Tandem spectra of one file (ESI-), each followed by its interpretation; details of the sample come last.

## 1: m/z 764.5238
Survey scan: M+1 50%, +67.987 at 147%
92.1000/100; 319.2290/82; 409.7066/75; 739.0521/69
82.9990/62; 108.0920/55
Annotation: Tentative composition C43H75NO8P-. A better scan would help confirm this. Some main peaks are unassigned, so the spectrum may be mixed. Elutes at 188 s. Energy setting: 32.5.

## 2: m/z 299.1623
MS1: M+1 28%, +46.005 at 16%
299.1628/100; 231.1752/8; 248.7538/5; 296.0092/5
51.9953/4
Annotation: Tentative composition C17H24NaO3-. This ion alone may not settle the call. Confidence 0.81. Elutes at 90 s. Energy setting: 32.5.
Peak assignments: 51.9953 C3O-•; 231.1752 C16H23O- (loss of CHNaO2); 299.1628 C17H24NaO3- precursor

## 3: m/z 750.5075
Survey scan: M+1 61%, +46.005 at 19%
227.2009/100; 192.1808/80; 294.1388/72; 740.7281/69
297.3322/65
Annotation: Probably PC 34:5, C42H74NO8P, as [M-H]-. Elutes at 201 s. Energy setting: 32.5.

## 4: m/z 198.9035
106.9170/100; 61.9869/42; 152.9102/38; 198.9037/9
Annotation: Reads as inorganic or metal-containing ion. Confidence 0.80. The spectrum may be mixed. Elutes at 129 s. Energy setting: 32.5.

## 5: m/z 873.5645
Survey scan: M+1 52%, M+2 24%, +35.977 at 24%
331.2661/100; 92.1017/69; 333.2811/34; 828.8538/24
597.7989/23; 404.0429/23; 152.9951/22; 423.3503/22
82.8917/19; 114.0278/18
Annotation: Composition C50H82O10P-; not identified further. Elutes at 193 s. Energy setting: 32.5.

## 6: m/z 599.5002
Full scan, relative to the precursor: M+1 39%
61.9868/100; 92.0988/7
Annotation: Reads as inorganic or metal-containing ion. Confidence 0.65. Elutes at 206 s. Energy setting: 32.5.

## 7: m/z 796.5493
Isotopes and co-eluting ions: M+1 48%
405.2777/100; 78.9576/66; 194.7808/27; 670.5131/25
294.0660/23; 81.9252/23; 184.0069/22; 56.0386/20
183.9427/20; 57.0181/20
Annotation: Tentative composition C44H79NO9P-. This ion alone may not settle the call. Elutes at 198 s. Energy setting: 32.5.

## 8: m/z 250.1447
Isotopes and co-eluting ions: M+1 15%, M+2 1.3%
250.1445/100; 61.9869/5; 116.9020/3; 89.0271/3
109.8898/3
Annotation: Tentative composition C14H20NO3-. Elutes at 159 s. Energy setting: 32.5.

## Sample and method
Organism: Homo sapiens
Instrument: Thermo Q Exactive Orbitrap
Material: cultured CD34+-derived reticulocytes
Method: lipidomics, negative mode
Extract: MeOH:MeCN:H2O (5:3:2)
Dataset: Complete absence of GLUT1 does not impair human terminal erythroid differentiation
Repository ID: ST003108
